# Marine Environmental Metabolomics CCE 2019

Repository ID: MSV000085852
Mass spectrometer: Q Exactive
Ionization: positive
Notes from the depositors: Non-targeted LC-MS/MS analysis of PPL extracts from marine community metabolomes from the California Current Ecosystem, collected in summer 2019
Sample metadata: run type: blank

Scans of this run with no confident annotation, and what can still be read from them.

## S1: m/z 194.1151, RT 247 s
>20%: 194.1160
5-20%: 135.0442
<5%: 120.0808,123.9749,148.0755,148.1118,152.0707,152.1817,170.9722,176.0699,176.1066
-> Ion formula C9H17NNaO2+; adduct and structure open. Another ion of the same compound would help confirm this.

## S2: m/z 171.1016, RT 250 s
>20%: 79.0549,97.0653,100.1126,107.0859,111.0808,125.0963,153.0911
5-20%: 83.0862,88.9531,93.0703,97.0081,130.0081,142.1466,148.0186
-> Assigned ions: 153.0911 C9H13O2+, 111.0808 C7H11O+, 107.0859 C8H11+. C9H15O3+; most likely C9H14O3 as [M+H]+. No structure assigned. Confidence 0.82.

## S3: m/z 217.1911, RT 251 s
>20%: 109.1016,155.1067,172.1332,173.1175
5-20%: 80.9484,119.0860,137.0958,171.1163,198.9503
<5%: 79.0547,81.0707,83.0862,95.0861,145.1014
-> Best ion formula, uncertain: C11H25N2O2+. Another ion of the same compound would help confirm this.

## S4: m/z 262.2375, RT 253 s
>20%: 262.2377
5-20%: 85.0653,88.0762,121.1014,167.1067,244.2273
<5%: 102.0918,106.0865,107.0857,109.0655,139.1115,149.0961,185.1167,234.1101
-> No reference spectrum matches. No confident formula. Losses from the precursor: H2O to 244.2273. Small ions: 106.0865 C4H12NO2+, 102.0918 C5H12NO+, 88.0762 C4H10NO+.

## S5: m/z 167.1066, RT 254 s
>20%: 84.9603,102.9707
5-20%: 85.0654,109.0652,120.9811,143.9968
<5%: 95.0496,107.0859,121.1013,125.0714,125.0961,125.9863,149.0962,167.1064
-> Fragment formulas: 109.0652 C7H9O+, 85.0654 C5H9O+. C10H15O2+; most likely C10H14O2 as [M+H]+. No structure assigned. Much of the strong signal is not assigned to this ion.

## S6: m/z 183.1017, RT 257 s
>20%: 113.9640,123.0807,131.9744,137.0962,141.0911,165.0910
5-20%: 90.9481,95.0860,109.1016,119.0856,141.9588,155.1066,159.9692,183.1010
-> Assigned ions: 165.0910 C10H13O2+, 141.0911 C8H13O2+, 137.0962 C9H13O+, 123.0807 C8H11O+. C10H15O3+; most likely C10H14O3 as [M+H]+. No structure assigned. Much of the strong signal is not assigned to this ion.

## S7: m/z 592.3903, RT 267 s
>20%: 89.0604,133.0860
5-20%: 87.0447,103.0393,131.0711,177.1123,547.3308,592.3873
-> Assigned ions: 177.1123 C8H17O4+, 133.0860 C6H13O3+, 89.0604 C4H9O2+, 87.0447 C4H7O2+. C26H58NO13+; most likely C26H54O13 as [M+NH4]+. No structure assigned. Class: Organooxygen compounds. Confidence 0.77.
Ranked candidates for C26H54O13 [M+NH4]+: CCOCCOCCOCCOCCOCCOCCOCCOCCOCCOCCOCCOCCO 43%; OCCOCCOCCOCCOCCOCCCCOCCOCCOCCOCCOCCOCCO 5%; not listed 52%

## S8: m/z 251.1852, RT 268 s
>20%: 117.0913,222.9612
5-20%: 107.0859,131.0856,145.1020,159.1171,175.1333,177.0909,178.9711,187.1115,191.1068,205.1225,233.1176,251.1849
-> C12H27O5+; most likely C12H26O5 as [M+H]+. No structure assigned. Class: Organooxygen compounds. This scan alone may not settle the call. Confidence 0.93.
Ranked candidates for C12H26O5 [M+H]+: CC(O)COCC(C)OC(C)COCC(C)O 26%; Tetrapropylene glycol, CC(O)COC(C)COC(C)COC(C)CO 16%; CC(O)COC(C)COCC(C)OCC(C)O 15%; 1-[2-[2-(2-hydroxypropoxy)propoxy]propoxy]propan-2-ol, CC(O)COCC(C)OCC(C)OCC(C)O 8%; 3-[3-[3-(3-hydroxypropoxy)propoxy]propoxy]propan-1-ol, OCCCOCCCOCCCOCCCO 8%; not listed 27%

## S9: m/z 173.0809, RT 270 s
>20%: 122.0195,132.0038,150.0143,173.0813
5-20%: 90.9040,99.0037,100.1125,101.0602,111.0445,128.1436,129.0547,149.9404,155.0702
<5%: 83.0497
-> Ion formula C8H13O4+; adduct and structure open. This scan alone may not settle the call. Much of the strong signal is not assigned to this ion.

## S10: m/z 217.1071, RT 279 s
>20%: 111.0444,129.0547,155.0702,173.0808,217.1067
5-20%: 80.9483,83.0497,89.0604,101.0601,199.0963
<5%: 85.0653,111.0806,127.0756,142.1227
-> Peaks explained: 173.0808 C8H13O4+, 155.0702 C8H11O3+, 111.0444 C6H7O2+. Tentatively Lactone G (AA-DEG), O=C1CCCCC(=O)OCCOCCO1 (C10H16O5, [M+H]+). Confidence 0.62.
Ranked candidates for C10H16O5 [M+H]+: Lactone G (AA-DEG), O=C1CCCCC(=O)OCCOCCO1 62%; not listed 38%

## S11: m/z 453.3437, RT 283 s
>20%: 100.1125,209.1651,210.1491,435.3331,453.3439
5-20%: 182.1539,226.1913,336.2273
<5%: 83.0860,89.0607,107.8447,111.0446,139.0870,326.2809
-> Peaks explained: 226.1913 C12H24N3O+, 210.1491 C12H20NO2+, 209.1651 C12H21N2O+, 182.1539 C11H20NO+, 139.0870 C7H11N2O+, 100.1125 C6H14N+. Ion formula C24H45N4O4+; adduct and structure open. Class: Lactams. Confidence 1.00.

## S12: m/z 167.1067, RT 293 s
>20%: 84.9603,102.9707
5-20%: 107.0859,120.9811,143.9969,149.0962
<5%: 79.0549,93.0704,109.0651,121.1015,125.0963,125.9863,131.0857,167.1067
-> Main product ions: 149.0962 C10H13O+, 107.0859 C8H11+. Best ion formula, uncertain: C10H15O2+. May be an in-source fragment. Much of the strong signal is not assigned to this ion.

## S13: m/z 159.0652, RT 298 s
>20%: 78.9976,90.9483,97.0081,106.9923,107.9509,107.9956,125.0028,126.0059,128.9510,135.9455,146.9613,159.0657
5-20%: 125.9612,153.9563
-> Best ion formula, uncertain: C7H11O4+. Much of the strong signal is not assigned to this ion.

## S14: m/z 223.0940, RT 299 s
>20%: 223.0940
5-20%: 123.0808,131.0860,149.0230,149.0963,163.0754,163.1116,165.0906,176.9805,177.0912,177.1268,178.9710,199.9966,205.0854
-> Ion formula C10H16NaO4+; adduct and structure open. Another ion of the same compound would help confirm this.

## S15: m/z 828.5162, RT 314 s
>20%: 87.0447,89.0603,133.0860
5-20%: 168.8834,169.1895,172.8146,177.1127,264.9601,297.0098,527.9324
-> Assigned ions: 177.1127 C8H17O4+, 133.0860 C6H13O3+, 89.0603 C4H9O2+, 87.0447 C4H7O2+. Tentatively OCCOCCOCCOCCOCCOCCOCCOCCOCCOCCOCCOCCOCCOCCOCCOCCOCCOCCO (C36H74O19, [M+NH4]+). Class: Organooxygen compounds. Confidence 0.68.
Ranked candidates for C36H74O19 [M+NH4]+: OCCOCCOCCOCCOCCOCCOCCOCCOCCOCCOCCOCCOCCOCCOCCOCCOCCOCCO 68%; not listed 32%

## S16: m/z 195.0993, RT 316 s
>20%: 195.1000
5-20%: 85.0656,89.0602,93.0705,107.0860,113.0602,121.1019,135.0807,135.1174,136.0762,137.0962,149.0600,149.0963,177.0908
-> Best ion formula, uncertain: C9H16NaO3+. This spectrum alone may not be enough to confirm it. Confidence 0.73.

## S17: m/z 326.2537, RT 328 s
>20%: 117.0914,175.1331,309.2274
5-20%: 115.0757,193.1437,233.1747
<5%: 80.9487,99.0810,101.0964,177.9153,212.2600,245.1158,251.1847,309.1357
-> Peaks explained: 309.2274 C15H33O6+, 117.0914 C6H13O2+. [M+NH4]+ of C15H32O6; a weak lead is PPG (5), CC(O)COC(C)COC(C)COC(C)COC(C)CO or something close to it. Class: Organooxygen compounds. Confidence 0.57.
Ranked candidates for C15H32O6 [M+NH4]+: PPG (5), CC(O)COC(C)COC(C)COC(C)COC(C)CO 33%; OCCCOCCCOCCCOCCCOCCCO 22%; CC(O)COCC(C)OCC(C)OCC(C)OCC(C)O (in silico) 6%; CC(O)COC(C)COCC(C)OCC(C)OCC(C)O 4%; CC(O)COCC(C)OC(C)COCC(C)OC(C)CO 3%; not listed 32%

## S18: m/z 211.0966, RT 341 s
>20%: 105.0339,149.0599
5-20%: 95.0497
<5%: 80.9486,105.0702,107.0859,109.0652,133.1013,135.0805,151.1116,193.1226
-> Peaks explained: 149.0599 C9H9O2+, 105.0339 C7H5O+, 95.0497 C6H7O+. Tentatively 2-(2-Hydroxyethoxy)ethyl benzoate, O=C(OCCOCCO)c1ccccc1 (C11H14O4, [M+H]+). Class: Benzene and substituted derivatives. Confidence 0.55.
Ranked candidates for C11H14O4 [M+H]+: 2-(2-Hydroxyethoxy)ethyl benzoate, O=C(OCCOCCO)c1ccccc1 55%; not listed 45%

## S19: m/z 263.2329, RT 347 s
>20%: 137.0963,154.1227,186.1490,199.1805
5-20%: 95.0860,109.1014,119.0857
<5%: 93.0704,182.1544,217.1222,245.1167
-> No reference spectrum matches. Tentative formulas, best first: C13H31N2O3+ 0.53. Top candidate: [M+H]+ of C13H30N2O3. Under C13H31N2O3+: peaks explained: 186.1490 C10H20NO2+, 137.0963 C9H13O+.

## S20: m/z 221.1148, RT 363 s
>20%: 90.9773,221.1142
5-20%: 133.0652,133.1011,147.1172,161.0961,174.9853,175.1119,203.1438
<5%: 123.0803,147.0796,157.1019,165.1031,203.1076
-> Ion formula C11H18NaO3+; adduct and structure open. Another ion of the same compound would help confirm this.

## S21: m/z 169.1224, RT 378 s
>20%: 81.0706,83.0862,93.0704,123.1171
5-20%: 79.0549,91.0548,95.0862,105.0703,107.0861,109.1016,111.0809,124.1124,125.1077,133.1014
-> Main product ions: 133.1014 C10H13+, 123.1171 C9H15+, 105.0703 C8H9+, 93.0704 C7H9+, 83.0862 C6H11+, 81.0706 C6H9+. C10H17O2+; most likely C10H16O2 as [M+H]+. No structure assigned. Confidence 0.77.
Ranked candidates for C10H16O2 [M+H]+: Chrysanthemic acid, CC(C)=CC1C(C(=O)O)C1(C)C 5%; CC1COC(=O)C2C(C)CCC12 5%; not listed 90%

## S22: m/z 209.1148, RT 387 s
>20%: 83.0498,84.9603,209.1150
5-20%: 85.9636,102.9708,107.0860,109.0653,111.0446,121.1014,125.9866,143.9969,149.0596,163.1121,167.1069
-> Best ion formula, uncertain: C10H18NaO3+. This scan alone may not settle the call. Confidence 0.76.

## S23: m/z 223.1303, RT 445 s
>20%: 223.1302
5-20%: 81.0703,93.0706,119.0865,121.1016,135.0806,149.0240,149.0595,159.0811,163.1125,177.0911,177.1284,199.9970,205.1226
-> C11H20NaO3+; most likely C11H20O3 as [M+Na]+. No structure assigned. Another ion of the same compound would help confirm this. Confidence 0.83.

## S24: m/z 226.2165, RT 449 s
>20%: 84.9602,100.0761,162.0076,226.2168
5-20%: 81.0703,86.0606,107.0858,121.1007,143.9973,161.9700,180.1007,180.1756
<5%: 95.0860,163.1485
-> Ion formula C14H28NO+; adduct and structure open. Another ion of the same compound would help confirm this.

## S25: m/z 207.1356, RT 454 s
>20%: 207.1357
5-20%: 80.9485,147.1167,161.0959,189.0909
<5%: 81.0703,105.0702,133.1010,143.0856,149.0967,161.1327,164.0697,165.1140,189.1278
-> Ion formula C11H20NaO2+; adduct and structure open. Another ion of the same compound would help confirm this.

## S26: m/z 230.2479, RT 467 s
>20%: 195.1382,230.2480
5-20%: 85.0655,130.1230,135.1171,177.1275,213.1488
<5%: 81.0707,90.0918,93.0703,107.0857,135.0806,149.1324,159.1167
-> Best ion formula, uncertain: C14H32NO+. This spectrum alone may not be enough to confirm it.

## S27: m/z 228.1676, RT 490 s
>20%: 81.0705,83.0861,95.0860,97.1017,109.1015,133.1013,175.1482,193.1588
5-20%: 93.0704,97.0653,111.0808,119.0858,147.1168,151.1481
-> C13H23O3+; most likely C13H22O3 as [M+H]+. No structure assigned. The selected precursor is its M+1 isotope peak. Confidence 0.81.

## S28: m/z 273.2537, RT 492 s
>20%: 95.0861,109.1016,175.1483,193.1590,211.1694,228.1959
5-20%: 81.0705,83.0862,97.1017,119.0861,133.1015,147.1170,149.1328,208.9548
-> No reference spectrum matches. Tentative formulas, best first: C15H33N2O2+ 0.29. Losses from the precursor: C2H7N to 228.1959. Small ions: 97.1017 C7H13+, 83.0862 C6H11+.

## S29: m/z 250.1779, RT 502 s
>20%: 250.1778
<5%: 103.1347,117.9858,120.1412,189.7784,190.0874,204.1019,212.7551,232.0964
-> Ion formula C13H25NNaO2+; adduct and structure open. Another ion of the same compound would help confirm this.
